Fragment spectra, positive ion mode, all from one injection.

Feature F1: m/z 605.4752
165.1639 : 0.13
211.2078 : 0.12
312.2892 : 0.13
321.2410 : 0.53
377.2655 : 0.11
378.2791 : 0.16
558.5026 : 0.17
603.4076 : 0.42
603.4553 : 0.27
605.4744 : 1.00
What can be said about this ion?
By mass alone: 165.1639 C12H21+. Retention time: 11.2 min.

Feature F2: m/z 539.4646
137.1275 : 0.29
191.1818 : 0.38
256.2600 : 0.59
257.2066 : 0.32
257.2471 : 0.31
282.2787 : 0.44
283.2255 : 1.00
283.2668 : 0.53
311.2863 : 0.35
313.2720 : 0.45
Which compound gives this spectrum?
Best ion formula, uncertain: C33H63O5+. Retention time: 10.2 min.

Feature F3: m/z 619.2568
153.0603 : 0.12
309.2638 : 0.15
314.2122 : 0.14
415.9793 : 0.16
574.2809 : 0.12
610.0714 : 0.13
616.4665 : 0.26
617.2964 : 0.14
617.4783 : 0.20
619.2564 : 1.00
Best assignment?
No annotation. Retention time: 13.0 min.

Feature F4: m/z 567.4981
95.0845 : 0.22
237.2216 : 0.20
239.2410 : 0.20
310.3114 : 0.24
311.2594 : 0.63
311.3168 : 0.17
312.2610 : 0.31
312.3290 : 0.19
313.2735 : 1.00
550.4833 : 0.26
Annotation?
Best ion formula, uncertain: C35H67O5+. Retention time: 11.0 min.

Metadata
Study organism: Homo sapiens
Acquired on: maXis
Preparation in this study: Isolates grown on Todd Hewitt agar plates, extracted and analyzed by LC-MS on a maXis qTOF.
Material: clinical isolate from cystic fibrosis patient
Medium: Todd Hewitt agar
Study: CF Strains Todd Hewitt Agar
